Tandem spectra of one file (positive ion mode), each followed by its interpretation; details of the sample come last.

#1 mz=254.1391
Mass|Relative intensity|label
152.0708|999|C8H10NO2+
110.0601|791|C6H8NO+
138.0552|504|C7H8NO2+
198.0767|369|C9H12NO4+ loss of C4H8
124.0758|356|C7H10NO+
180.0660|316|C9H10NO3+ loss of C4H10O
170.0817|294|C8H12NO3+ loss of C5H8O
136.0758|250|C8H10NO+
194.1551|113|
57.0699|85|C4H9+
129.9398|50|
240.9488|48|
Ion formula probably C13H20NO4+. (p = 0.79). Elutes at 7.2 min.

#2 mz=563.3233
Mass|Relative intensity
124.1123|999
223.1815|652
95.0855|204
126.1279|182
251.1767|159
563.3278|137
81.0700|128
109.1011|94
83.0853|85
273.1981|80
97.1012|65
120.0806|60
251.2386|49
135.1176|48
Small ions: 126.1279 C8H16N+, 124.1123 C8H14N+, 120.0806 C8H10N+, 109.1011 C8H13+, 97.1012 C7H13+, 95.0855 C7H11+, 83.0853 C6H11+, 81.0700 C6H9+. Elutes at 7.2 min.

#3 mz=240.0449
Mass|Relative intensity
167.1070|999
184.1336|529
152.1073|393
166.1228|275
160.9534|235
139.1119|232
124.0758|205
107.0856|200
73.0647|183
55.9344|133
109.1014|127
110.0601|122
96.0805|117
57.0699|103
Small ions: 124.0758 C7H10NO+, 110.0601 C6H8NO+. Elutes at 7.2 min.

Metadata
Organism or sample type: Burkholderia
Mass spectrometer: Orbitrap ID-X
Medium: M20
Method: Orbitrap ID-X LC-MS/MS
Extract: butanol
Study: Non-targeted LC-MS/MS of culture extract of heterologous lasso peptide production strains
Accession: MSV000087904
